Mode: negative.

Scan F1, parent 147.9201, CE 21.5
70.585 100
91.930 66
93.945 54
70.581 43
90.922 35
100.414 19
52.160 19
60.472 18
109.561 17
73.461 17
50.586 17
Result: Reads as inorganic or metal-containing ion. This scan alone may not settle the call. Retention time: 14.6 min.

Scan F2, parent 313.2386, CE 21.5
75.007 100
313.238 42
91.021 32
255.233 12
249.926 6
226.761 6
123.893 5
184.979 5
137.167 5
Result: Ion C18H33O4-, likely [M-H]- of C18H34O4; structure open. Some main peaks are unassigned, so the spectrum may be mixed. Retention time: 14.5 min.

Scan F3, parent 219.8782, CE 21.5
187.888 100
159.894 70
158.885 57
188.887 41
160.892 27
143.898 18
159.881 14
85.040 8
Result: Reads as inorganic or metal-containing ion. Retention time: 14.5 min.

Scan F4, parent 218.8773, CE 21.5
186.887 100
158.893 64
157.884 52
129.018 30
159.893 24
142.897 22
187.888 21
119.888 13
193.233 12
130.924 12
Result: Reads as inorganic or metal-containing ion. Retention time: 14.6 min.

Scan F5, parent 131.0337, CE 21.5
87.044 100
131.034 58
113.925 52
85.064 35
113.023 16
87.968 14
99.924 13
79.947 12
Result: Mass differences fit H2O to 113.023, CO2 to 87.044. Retention time: 14.7 min.

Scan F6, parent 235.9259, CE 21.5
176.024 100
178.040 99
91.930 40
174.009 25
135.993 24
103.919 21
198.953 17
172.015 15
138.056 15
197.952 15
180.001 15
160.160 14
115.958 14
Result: Reads as inorganic or metal-containing ion. This scan alone may not settle the call. Retention time: 14.8 min.

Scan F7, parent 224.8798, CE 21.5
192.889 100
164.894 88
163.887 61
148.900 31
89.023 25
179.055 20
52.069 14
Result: Reads as inorganic or metal-containing ion. The spectrum may be mixed. Retention time: 14.5 min.

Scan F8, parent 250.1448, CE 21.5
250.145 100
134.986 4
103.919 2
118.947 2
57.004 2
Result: Reads as inorganic or metal-containing ion. This scan alone may not settle the call. Retention time: 14.7 min.

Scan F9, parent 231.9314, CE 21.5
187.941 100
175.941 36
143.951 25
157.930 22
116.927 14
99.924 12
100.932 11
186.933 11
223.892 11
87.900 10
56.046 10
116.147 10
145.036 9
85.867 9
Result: Reads as inorganic or metal-containing ion. Retention time: 14.6 min.

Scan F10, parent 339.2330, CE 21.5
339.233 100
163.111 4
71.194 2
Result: The ion is C23H31O2-. This scan alone may not settle the call. Retention time: 14.7 min.

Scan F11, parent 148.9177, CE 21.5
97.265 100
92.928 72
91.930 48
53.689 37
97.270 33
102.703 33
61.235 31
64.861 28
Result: Reads as inorganic or metal-containing ion. This scan alone may not settle the call. Retention time: 14.8 min.

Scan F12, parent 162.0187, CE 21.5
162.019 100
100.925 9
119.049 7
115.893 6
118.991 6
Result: Reads as inorganic or metal-containing ion. This scan alone may not settle the call. Retention time: 14.5 min.

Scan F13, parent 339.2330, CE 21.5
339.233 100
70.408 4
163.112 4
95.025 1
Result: The ion is C23H31O2-. This scan alone may not settle the call. Retention time: 14.8 min.

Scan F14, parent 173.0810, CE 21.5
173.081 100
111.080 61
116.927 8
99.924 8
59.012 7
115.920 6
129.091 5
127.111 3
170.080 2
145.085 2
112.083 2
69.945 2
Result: Reads as inorganic or metal-containing ion. This scan alone may not settle the call. Retention time: 14.9 min.

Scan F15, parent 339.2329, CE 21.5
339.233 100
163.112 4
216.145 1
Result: [M-H]- of C23H32O2, probably 2,2`-Methylenebis(6-tert-butyl-p-cresol), Cc1cc(Cc2cc(C)cc(C(C)(C)C)c2O)c(O)c(C(C)(C)C)c1. This scan alone may not settle the call. Retention time: 14.5 min.
Peaks:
  163.112 C11H15O- (*c1cc(C)cc(C(C)(C)C)c1O)
  339.233 C23H31O2- (precursor)
Structure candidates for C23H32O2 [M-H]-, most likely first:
  2,2`-Methylenebis(6-tert-butyl-p-cresol), Cc1cc(Cc2cc(C)cc(C(C)(C)C)c2O)c(O)c(C(C)(C)C)c1, p=79%
  something else, p=21%

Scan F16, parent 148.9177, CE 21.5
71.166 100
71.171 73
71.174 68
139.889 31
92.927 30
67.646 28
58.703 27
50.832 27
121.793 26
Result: Reads as inorganic or metal-containing ion. This scan alone may not settle the call. The spectrum may be mixed. Retention time: 14.6 min.

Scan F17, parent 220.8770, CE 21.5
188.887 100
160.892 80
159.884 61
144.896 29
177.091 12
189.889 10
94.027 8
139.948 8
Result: Reads as inorganic or metal-containing ion. Retention time: 14.5 min.

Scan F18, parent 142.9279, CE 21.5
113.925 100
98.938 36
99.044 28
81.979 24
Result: Reads as inorganic or metal-containing ion. The spectrum may be mixed. Retention time: 14.9 min.

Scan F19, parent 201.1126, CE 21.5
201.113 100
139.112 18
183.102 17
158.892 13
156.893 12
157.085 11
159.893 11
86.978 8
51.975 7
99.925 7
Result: Best ion formula, uncertain: C10H17O4-. This scan alone may not settle the call. Retention time: 14.5 min.

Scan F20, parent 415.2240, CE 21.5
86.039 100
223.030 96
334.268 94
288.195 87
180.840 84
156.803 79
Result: Best ion formula, uncertain: C23H31N2O5-. Some main peaks are unassigned, so the spectrum may be mixed. Retention time: 14.5 min.

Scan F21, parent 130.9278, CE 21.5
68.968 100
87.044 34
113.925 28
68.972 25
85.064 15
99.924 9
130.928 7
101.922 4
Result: Reads as inorganic or metal-containing ion. The spectrum may be mixed. Retention time: 14.9 min.

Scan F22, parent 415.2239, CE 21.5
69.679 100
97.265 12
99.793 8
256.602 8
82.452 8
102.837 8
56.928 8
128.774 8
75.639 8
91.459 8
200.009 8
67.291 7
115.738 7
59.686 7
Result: Best ion formula, uncertain: C23H31N2O5-. This ion alone may not settle the call. Some main peaks are unassigned, so the spectrum may be mixed. Retention time: 14.7 min.

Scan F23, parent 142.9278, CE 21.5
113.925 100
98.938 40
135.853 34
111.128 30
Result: Reads as inorganic or metal-containing ion. The spectrum may be mixed. Retention time: 14.5 min.

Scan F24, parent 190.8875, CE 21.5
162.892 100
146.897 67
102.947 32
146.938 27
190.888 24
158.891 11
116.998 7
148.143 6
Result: Reads as inorganic or metal-containing ion. Retention time: 14.5 min.

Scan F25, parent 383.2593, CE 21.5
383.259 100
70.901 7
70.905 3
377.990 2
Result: Best ion formula, uncertain: C25H35O3-. This scan alone may not settle the call. Retention time: 14.6 min.

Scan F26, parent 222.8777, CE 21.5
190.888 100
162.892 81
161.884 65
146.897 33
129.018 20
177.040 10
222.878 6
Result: Reads as inorganic or metal-containing ion. Retention time: 14.5 min.

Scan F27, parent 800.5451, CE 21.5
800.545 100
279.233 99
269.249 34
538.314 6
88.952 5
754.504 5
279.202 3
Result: Probably PS 37:2, C43H80NO10P, as [M-H]-. Retention time: 14.9 min.
Peaks:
  269.249 C17H33O2-
  279.233 C18H31O2-
  538.314 C25H49NO9P-
  754.504 C41H73NO9P- (C2H6O lost)
  800.545 C43H79NO10P- (precursor)

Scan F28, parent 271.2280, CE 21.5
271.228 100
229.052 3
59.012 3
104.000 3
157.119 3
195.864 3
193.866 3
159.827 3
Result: Best ion formula, uncertain: C16H31O3-. Retention time: 14.6 min.

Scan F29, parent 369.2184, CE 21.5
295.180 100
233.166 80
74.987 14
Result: Best ion formula, uncertain: C22H29N2O3-. Retention time: 14.7 min.

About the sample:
Organism: Solanum lycopersicum
MS platform: Thermo Q Exactive Plus Orbitrap
Study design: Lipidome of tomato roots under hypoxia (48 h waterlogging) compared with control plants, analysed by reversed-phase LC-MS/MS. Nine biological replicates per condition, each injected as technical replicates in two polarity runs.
Treatment: control (no waterlogging)
Strain: Moneymaker
Material: roots
Extract: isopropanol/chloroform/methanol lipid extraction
Method: C30 reversed phase, negative mode
Data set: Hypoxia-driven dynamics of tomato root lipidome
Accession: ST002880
